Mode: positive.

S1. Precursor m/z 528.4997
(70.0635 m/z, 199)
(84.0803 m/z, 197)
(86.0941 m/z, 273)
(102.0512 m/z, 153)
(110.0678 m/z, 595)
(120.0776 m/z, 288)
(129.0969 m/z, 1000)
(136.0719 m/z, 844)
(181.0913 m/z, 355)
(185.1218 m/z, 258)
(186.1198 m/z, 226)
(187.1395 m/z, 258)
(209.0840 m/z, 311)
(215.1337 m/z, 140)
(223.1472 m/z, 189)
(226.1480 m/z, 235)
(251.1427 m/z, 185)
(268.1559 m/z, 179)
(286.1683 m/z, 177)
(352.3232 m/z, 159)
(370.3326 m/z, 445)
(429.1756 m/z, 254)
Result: By mass alone: 86.0941 C5H12N+, 84.0803 C5H10N+, 70.0635 C4H8N+. It comes off at 3.6 min.

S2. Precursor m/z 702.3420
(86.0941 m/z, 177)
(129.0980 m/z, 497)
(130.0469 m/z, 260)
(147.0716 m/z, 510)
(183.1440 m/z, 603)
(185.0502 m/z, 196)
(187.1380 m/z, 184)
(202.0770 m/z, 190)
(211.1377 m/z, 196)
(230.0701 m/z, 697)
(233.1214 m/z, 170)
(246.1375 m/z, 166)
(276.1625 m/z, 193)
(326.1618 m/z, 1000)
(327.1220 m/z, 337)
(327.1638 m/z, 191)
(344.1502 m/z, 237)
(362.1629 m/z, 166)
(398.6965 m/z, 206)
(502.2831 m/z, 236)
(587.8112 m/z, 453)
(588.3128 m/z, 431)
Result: By mass alone: 86.0941 C5H12N+. It comes off at 3.6 min.

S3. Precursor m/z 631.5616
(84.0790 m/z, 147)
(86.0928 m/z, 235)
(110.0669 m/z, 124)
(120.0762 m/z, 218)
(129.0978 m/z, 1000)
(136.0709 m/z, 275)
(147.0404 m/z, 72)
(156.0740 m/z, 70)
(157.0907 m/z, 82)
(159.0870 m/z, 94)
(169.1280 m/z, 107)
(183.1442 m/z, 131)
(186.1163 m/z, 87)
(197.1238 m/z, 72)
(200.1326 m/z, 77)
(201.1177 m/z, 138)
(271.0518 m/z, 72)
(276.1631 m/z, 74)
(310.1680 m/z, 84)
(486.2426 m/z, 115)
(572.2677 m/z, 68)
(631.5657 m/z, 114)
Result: By mass alone: 84.0790 C5H10N+. It comes off at 3.6 min.

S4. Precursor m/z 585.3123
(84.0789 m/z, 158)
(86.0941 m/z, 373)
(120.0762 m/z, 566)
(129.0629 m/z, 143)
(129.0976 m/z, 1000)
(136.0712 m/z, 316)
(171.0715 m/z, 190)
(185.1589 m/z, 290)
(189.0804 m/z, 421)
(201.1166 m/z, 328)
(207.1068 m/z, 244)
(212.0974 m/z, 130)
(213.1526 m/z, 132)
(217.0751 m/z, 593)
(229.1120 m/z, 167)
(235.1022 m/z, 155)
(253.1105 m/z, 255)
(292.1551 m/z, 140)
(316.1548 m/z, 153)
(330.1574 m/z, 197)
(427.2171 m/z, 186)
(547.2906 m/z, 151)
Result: By mass alone: 86.0941 C5H12N+, 84.0789 C5H10N+. It comes off at 3.7 min.

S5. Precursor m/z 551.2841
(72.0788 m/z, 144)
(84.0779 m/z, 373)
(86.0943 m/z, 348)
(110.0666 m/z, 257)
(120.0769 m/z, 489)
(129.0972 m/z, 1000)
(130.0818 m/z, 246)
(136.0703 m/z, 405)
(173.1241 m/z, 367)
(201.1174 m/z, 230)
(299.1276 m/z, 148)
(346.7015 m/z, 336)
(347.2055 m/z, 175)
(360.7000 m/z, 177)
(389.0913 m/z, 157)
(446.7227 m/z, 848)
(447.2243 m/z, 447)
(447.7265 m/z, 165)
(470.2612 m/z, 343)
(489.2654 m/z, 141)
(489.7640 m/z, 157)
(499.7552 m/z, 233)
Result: By mass alone: 86.0943 C5H12N+, 72.0788 C4H10N+. It comes off at 3.7 min.

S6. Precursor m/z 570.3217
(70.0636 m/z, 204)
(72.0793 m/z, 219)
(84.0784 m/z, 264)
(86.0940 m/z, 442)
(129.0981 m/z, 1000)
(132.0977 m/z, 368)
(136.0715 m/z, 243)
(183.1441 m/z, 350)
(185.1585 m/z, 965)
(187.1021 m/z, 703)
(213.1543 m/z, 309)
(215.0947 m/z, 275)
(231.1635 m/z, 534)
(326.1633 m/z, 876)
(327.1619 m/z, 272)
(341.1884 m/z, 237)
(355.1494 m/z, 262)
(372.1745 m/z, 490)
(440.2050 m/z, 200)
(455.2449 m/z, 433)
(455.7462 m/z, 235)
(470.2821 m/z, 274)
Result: By mass alone: 84.0784 C5H10N+, 72.0793 C4H10N+, 70.0636 C4H8N+. It comes off at 3.7 min.

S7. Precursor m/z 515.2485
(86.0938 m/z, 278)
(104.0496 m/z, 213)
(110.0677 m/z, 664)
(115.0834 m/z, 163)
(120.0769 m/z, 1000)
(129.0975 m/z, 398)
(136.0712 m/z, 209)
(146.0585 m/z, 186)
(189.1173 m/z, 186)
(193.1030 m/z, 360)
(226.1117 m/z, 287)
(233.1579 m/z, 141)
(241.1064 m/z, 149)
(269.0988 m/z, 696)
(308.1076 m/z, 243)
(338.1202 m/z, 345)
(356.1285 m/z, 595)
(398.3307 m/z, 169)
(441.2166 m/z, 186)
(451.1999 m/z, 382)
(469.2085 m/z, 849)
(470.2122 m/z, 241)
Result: Precursor loses C2H6O to 469.2085. It comes off at 3.7 min.

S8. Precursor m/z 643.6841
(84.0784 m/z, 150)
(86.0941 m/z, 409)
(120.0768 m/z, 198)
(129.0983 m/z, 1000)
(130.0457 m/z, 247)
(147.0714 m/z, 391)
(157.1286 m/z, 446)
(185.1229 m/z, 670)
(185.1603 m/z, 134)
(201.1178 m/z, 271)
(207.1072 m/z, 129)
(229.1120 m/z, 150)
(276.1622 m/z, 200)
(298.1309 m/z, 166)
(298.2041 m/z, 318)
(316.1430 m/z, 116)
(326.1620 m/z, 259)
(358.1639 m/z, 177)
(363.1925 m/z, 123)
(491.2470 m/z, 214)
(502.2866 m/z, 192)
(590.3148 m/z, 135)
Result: By mass alone: 86.0941 C5H12N+, 84.0784 C5H10N+. It comes off at 3.7 min.

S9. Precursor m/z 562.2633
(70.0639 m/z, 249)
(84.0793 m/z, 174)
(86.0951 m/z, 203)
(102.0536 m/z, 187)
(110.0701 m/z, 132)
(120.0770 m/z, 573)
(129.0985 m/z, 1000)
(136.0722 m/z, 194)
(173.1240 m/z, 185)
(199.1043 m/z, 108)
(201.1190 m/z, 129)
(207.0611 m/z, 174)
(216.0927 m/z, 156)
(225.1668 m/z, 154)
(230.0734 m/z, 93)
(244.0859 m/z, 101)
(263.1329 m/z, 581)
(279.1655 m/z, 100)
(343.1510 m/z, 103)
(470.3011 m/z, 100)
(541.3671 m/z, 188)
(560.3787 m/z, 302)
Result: By mass alone: 102.0536 C4H8NO2+, 86.0951 C5H12N+, 84.0793 C5H10N+, 70.0639 C4H8N+. It comes off at 3.8 min.

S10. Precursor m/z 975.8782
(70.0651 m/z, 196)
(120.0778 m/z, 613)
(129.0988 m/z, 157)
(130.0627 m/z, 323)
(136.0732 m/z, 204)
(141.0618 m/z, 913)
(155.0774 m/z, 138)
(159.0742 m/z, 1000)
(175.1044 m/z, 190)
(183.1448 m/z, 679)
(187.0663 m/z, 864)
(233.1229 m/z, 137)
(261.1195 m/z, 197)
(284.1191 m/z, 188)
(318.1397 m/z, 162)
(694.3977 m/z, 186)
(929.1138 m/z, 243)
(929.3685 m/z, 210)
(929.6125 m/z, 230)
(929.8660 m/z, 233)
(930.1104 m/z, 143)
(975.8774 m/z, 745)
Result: Precursor loses CH2O2 to 929.8660. By mass alone: 70.0651 C4H8N+. It comes off at 3.8 min.

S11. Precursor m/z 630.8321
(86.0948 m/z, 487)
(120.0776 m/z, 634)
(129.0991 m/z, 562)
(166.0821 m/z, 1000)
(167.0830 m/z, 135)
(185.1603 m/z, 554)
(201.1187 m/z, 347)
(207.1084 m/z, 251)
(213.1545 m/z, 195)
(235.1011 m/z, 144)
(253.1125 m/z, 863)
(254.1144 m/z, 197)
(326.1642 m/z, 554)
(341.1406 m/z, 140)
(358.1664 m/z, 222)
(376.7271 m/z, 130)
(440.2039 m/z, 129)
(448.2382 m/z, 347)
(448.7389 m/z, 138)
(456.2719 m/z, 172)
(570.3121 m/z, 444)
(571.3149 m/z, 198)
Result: By mass alone: 86.0948 C5H12N+. It comes off at 3.9 min.

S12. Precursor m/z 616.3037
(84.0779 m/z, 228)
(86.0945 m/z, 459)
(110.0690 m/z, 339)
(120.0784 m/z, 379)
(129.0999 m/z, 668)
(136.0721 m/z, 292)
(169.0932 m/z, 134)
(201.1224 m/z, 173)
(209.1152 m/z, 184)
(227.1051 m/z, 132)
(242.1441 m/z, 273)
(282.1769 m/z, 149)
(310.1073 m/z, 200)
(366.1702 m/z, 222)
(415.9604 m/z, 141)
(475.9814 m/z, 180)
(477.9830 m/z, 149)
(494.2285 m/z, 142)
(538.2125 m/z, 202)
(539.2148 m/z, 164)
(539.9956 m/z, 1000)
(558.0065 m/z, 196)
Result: By mass alone: 86.0945 C5H12N+. It comes off at 3.9 min.

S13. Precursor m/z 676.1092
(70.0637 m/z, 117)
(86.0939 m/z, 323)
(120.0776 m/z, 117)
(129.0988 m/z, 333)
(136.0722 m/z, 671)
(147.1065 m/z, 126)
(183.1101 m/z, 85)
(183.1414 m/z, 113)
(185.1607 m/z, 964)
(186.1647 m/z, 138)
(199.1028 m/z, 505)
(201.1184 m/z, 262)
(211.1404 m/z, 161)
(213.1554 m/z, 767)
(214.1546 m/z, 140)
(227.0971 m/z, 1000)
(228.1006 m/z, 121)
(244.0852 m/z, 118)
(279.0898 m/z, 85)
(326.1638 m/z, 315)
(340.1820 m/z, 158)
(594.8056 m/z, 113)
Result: By mass alone: 70.0637 C4H8N+. It comes off at 3.9 min.

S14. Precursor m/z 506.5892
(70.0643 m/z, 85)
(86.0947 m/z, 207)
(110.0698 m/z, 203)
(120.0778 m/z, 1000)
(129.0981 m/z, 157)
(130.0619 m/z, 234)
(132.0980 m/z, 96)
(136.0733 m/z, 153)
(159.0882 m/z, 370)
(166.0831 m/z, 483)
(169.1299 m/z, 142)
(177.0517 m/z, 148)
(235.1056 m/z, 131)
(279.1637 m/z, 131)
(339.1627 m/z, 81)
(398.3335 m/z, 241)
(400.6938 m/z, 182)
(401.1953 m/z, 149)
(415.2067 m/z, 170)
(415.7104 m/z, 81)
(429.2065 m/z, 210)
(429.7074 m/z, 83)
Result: By mass alone: 86.0947 C5H12N+, 70.0643 C4H8N+. It comes off at 3.9 min.

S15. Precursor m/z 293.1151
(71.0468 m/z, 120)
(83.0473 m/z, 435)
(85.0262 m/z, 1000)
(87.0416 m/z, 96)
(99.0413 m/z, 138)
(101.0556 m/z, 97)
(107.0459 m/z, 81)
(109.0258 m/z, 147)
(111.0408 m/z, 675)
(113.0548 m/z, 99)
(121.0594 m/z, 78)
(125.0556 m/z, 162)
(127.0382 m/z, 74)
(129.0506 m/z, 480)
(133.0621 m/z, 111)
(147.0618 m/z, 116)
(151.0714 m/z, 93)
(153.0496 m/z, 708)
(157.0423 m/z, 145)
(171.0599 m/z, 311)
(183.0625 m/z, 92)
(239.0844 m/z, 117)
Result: Precursor loses 3 H2O to 239.0844. By mass alone: 87.0416 C4H7O2+. It comes off at 4.0 min.

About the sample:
Organism: Solanum tuberosum
Instrument: maXis
Preparation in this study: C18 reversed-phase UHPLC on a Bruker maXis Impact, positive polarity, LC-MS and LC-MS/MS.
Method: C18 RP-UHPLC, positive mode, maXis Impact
Title: Food potato 2018
